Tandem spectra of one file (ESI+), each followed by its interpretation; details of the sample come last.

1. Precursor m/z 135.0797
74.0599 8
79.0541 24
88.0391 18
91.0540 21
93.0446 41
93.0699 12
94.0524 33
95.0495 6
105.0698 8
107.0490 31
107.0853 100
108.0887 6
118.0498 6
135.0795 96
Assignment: Best ion formula, uncertain: C9H11O+. A better scan would help confirm this. tR 0.1 min.
Fragment ions: 79.0541 C6H7+ (loss of C3H4O); 91.0540 C7H7+ (loss of C2H4O); 93.0699 C7H9+ (loss of C2H2O); 105.0698 C8H9+ (loss of CH2O); 107.0490 C7H7O+ (loss of C2H4); 107.0853 C8H11+ (loss of CO); 135.0795 C9H11O+ (precursor)

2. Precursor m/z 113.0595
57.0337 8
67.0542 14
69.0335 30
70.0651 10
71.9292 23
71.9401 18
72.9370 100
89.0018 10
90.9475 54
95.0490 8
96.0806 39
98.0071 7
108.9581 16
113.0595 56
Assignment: Ion formula C6H9O2+; adduct and structure open. A better scan would help confirm this. Much of the strong signal is not assigned to this ion. tR 0.2 min.

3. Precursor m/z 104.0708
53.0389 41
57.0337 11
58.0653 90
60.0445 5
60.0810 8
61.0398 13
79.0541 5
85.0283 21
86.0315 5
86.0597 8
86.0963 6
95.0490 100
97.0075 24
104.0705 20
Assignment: Best ion formula, uncertain: C4H10NO2+. tR 0.2 min.

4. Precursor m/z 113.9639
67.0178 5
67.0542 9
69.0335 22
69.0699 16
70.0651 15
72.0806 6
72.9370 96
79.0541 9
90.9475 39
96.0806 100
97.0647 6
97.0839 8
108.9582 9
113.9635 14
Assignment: Probably not a sample metabolite as such: iron adduct ion, FeC2H4NO+. A better scan would help confirm this. tR 0.2 min.

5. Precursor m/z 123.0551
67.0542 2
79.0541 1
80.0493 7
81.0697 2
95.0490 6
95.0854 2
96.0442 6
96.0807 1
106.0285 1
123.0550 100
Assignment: [M+H]+ of C6H6N2O, probably Nicotinamide, NC(=O)c1cccnc1. Likely class: Pyridines and derivatives. tR 0.3 min.
Structure candidates for C6H6N2O [M+H]+, most likely first: 83% Nicotinamide, NC(=O)c1cccnc1; 17% something else
Fragment ions: 67.0542 C5H7+ (loss of CN2O); 80.0493 C5H6N+ (loss of HNCO); 96.0442 C5H6NO+ (loss of HCN); 106.0285 C6H4NO+ (loss of NH3); 123.0550 C6H7N2O+ (precursor)

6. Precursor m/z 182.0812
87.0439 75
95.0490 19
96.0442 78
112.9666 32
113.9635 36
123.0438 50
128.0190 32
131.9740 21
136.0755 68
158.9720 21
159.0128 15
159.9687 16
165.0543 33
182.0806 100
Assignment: Tentatively Tyrosine, NC(Cc1ccc(O)cc1)C(=O)O (C9H11NO3, [M+H]+). tR 0.3 min.
Structure candidates for C9H11NO3 [M+H]+, most likely first: 63% Tyrosine, NC(Cc1ccc(O)cc1)C(=O)O; 37% something else
Fragment ions: 87.0439 C4H7O2+ (loss of C5H5NO); 95.0490 C6H7O+ (loss of C3H5NO2); 96.0442 C5H6NO+ (loss of C4H6O2); 123.0438 C7H7O2+ (loss of C2H5NO); 136.0755 C8H10NO+ (loss of CH2O2); 165.0543 C9H9O3+ (loss of NH3); 182.0806 C9H12NO3+ (precursor)

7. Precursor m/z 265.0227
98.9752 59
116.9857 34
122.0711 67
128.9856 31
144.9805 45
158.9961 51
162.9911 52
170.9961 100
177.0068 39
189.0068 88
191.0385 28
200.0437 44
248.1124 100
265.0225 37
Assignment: Probably not a sample metabolite as such: calcium adduct ion, CaC7H13O8+. A better scan would help confirm this. tR 0.3 min.

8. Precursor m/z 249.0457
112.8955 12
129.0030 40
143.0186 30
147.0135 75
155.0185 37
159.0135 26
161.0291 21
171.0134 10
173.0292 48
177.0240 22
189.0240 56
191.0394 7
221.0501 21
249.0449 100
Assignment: Precursor loses CO to 221.0501, C2H4O2 to 189.0240. tR 0.3 min.

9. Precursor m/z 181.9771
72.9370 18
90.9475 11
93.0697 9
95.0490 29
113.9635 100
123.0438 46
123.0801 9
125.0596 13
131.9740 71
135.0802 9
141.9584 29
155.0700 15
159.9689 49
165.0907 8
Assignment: Probably not a sample metabolite as such: iron adduct ion, FeC5H6N2O2+. tR 0.1 min.

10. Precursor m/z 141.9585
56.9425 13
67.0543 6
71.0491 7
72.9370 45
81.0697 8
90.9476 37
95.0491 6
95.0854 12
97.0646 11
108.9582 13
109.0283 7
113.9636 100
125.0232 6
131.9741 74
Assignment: Reads as inorganic or metal-containing ion. tR 0.1 min.

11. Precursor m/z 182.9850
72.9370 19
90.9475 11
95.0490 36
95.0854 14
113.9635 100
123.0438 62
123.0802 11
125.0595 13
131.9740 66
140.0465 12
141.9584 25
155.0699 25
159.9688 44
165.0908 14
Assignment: Probably not a sample metabolite as such: iron adduct ion, FeC5H7N2O2+. tR 0.1 min.

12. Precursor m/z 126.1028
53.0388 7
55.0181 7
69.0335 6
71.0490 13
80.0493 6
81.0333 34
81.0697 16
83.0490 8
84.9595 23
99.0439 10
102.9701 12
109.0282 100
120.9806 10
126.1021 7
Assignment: Best ion formula, uncertain: C6H12N3+. This spectrum alone may not be enough to confirm it. Much of the strong signal is not assigned to this ion. tR 0.2 min.

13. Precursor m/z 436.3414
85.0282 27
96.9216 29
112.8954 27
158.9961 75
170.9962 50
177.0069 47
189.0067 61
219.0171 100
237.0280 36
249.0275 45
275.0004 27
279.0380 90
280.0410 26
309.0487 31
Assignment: Best ion formula, uncertain: C26H46NO4+. A better scan would help confirm this. Much of the strong signal is not assigned to this ion. tR 0.2 min.

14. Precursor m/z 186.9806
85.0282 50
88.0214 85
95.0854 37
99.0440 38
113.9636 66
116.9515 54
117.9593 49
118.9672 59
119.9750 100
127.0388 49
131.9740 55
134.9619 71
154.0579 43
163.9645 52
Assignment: Reads as inorganic or metal-containing ion. tR 0.2 min.

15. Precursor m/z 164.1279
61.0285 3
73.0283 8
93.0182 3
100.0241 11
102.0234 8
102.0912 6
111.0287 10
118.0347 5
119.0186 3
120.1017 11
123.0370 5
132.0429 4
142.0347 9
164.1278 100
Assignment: Tentatively tris(2-hydroxyethyl)-methylazanium, C[N+](CCO)(CCO)CCO (C7H18NO3, [M]+). tR 0.3 min.

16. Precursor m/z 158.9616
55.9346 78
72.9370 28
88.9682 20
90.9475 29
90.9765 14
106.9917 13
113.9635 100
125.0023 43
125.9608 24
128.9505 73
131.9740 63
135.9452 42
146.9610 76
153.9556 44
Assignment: Reads as inorganic or metal-containing ion. tR 0.2 min.

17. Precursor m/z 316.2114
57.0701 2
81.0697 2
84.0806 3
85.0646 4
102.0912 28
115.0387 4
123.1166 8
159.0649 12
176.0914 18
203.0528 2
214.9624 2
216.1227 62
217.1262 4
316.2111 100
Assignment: Tentatively COC(=O)CCC(=O)OCCN1C(C)(C)CC(O)CC1(C)C (C16H29NO5, [M+H]+). tR 0.3 min.
Structure candidates for C16H29NO5 [M+H]+, most likely first: 64% COC(=O)CCC(=O)OCCN1C(C)(C)CC(O)CC1(C)C; 6% C=C(CC(=O)OC)OOCCN1C(C)(C)CC(O)CC1(C)C; 3% COC(=O)CCC(=O)OCCN1C(C)(C)CCC(O)C1(C)C; 27% something else
Fragment ions: 84.0806 C5H10N+; 85.0646 C5H9O+; 102.0912 C5H12NO+; 115.0387 C5H7O3+; 123.1166 C9H15+; 159.0649 C7H11O4+; 176.0914 C7H14NO4+; 216.1227 C10H18NO4+; 316.2111 C16H30NO5+ (precursor)

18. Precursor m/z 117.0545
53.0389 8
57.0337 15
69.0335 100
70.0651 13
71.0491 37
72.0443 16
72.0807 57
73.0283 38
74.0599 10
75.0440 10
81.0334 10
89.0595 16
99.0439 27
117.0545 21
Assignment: Precursor loses H2O to 99.0439, CO to 89.0595, CH2O2 to 71.0491, C2H4O2 to 57.0337. Fragments with one fitting formula: 99.0439 C5H7O2+, 89.0595 C4H9O2+, 75.0440 C3H7O2+, 73.0283 C3H5O2+, 72.0443 C3H6NO+, 71.0491 C4H7O+, 69.0335 C4H5O+, 57.0337 C3H5O+, 53.0389 C4H5+. Often a marker: 89.0595 (polyethylene glycol unit); isomers are possible. tR 0.1 min.

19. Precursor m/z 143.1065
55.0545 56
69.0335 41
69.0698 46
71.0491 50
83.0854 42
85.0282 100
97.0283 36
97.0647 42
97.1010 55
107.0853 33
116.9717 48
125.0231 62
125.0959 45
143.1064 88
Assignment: Likely formula C8H14O2 ([M+H]+, ion C8H15O2+). tR 0.1 min.
Fragment ions: 55.0545 C4H7+ (loss of C4H8O2); 69.0335 C4H5O+ (loss of C4H10O); 69.0698 C5H9+ (loss of C3H6O2); 71.0491 C4H7O+ (loss of C4H8O); 83.0854 C6H11+ (loss of C2H4O2); 85.0282 C4H5O2+ (loss of C4H10); 97.0647 C6H9O+ (loss of C2H6O); 97.1010 C7H13+ (loss of CH2O2); 107.0853 C8H11+ (loss of 2 H2O); 125.0959 C8H13O+ (loss of H2O); 143.1064 C8H15O2+ (precursor)

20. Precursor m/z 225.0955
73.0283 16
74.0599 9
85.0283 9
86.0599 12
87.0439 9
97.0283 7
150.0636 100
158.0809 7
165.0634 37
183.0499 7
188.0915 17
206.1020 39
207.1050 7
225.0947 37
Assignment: Best ion formula, uncertain: C7H14N4NaO3+. A better scan would help confirm this. tR 0.3 min.
Fragment ions: 73.0283 C3H5O2+; 74.0599 C3H8NO+; 85.0283 C4H5O2+; 86.0599 C4H8NO+; 87.0439 C4H7O2+; 97.0283 C5H5O2+; 150.0636 C5H9N3NaO+ (loss of C2H5NO2); 165.0634 C6H10N2NaO2+ (loss of CH4N2O); 225.0947 C7H14N4NaO3+ (precursor)

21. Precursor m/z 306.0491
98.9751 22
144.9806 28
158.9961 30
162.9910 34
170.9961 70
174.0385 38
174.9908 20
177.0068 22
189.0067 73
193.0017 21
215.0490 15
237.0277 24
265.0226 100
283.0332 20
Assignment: Reads as metal adduct ion. tR 0.3 min.

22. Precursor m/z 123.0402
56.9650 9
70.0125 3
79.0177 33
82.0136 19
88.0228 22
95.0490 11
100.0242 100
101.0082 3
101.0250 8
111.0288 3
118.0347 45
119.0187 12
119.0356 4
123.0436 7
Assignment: Probably not a sample metabolite as such: magnesium adduct ion, MgC4H7N2O+. tR 0.2 min.

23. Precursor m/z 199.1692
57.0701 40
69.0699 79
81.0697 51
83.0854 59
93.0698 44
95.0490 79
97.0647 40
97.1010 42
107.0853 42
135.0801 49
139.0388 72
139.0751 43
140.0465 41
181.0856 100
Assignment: Likely formula C12H22O2 ([M+H]+, ion C12H23O2+). tR 0.1 min.
Structure candidates for C12H22O2 [M+H]+, most likely first: 14% 5-Dodecanolide, CCCCCCCC1CCCC(=O)O1; 4% 3Z-Decenyl acetate, CCCCCCC=CCCOC(C)=O; 82% something else
Fragment ions: 57.0701 C4H9+; 69.0699 C5H9+; 81.0697 C6H9+; 83.0854 C6H11+; 93.0698 C7H9+; 95.0490 C6H7O+; 97.0647 C6H9O+; 97.1010 C7H13+; 107.0853 C8H11+ (loss of C4H12O2)

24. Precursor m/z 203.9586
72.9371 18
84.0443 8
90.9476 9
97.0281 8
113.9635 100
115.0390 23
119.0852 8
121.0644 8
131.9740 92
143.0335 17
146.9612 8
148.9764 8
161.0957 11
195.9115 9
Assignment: Probably not a sample metabolite as such: iron adduct ion, FeC4H6NO5+. tR 0.2 min.

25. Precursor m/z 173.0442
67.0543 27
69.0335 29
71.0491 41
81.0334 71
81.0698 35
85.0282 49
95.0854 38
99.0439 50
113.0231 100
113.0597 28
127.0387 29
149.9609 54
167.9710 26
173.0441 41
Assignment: Best ion formula, uncertain: C7H9O5+. tR 0.1 min.
Fragment ions: 67.0543 C5H7+; 69.0335 C4H5O+; 71.0491 C4H7O+; 81.0334 C5H5O+ (loss of C2H4O4); 85.0282 C4H5O2+ (loss of C3H4O3); 99.0439 C5H7O2+ (loss of C2H2O3); 113.0231 C5H5O3+ (loss of C2H4O2); 127.0387 C6H7O3+ (loss of CH2O2); 173.0441 C7H9O5+ (precursor)

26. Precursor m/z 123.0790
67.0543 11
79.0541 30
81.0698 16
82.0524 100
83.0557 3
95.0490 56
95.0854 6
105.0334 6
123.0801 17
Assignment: Ion formula C8H11O+; adduct and structure open. tR 0.0 min.
Fragment ions: 67.0543 C5H7+ (loss of C3H4O); 79.0541 C6H7+ (loss of C2H4O); 81.0698 C6H9+ (loss of C2H2O); 95.0490 C6H7O+ (loss of C2H4); 95.0854 C7H11+ (loss of CO); 123.0801 C8H11O+ (precursor)

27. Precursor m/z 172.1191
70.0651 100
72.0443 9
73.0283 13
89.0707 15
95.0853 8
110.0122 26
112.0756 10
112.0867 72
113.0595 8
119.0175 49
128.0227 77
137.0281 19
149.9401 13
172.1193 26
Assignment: Best ion formula, uncertain: C6H14N5O+. A better scan would help confirm this. tR 0.4 min.

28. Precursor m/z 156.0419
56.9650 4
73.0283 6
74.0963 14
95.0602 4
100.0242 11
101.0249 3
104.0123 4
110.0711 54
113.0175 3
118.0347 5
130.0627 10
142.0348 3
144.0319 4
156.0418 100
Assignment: Fragments with one fitting formula: 73.0283 C3H5O2+. tR 0.3 min.

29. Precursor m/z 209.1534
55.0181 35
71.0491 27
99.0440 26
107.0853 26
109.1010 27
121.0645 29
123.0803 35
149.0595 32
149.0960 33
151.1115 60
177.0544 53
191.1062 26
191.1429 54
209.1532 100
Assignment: Likely formula C13H20O2 ([M+H]+, ion C13H21O2+). tR 0.1 min.
Fragment ions: 55.0181 C3H3O+; 71.0491 C4H7O+; 99.0440 C5H7O2+; 107.0853 C8H11+; 109.1010 C8H13+; 121.0645 C8H9O+ (loss of C5H12O); 123.0803 C8H11O+ (loss of C5H10O); 149.0960 C10H13O+ (loss of C3H8O); 151.1115 C10H15O+ (loss of C3H6O); 191.1429 C13H19O+ (loss of H2O); 209.1532 C13H21O2+ (precursor)

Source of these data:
Source given for the study: built environment
Acquired on: Q Exactive
Preparation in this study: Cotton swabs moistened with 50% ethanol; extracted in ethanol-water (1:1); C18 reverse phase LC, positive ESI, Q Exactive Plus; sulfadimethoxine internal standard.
Method: C18 positive ESI Q Exactive Plus
Material: plastic surface swab
Extract: 50% ethanol
Setting: research building
Surface location: elevator_DoorClose
Study: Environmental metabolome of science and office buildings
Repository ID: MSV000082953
